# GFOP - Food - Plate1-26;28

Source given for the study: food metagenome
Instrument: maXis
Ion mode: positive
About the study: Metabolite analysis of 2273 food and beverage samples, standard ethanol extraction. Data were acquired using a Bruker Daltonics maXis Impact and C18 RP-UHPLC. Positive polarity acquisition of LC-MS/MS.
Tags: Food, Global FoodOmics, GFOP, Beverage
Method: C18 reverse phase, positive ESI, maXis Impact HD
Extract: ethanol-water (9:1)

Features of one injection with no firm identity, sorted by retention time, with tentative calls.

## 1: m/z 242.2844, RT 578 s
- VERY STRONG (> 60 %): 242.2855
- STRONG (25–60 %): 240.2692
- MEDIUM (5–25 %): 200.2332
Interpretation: Ion formula C16H36N+; adduct and structure open. This scan alone may not settle the call.

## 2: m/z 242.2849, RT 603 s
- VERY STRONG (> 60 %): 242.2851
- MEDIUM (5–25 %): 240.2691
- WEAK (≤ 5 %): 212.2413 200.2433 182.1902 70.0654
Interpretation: Ion formula C16H36N+; adduct and structure open.

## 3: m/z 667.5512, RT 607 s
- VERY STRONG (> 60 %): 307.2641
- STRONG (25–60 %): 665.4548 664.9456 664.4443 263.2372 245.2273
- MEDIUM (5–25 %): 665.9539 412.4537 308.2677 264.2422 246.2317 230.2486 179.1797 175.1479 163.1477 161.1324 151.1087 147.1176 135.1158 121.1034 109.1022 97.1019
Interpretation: By mass alone: 163.1477 C12H19+, 161.1324 C12H17+, 147.1176 C11H15+, 97.1019 C7H13+.
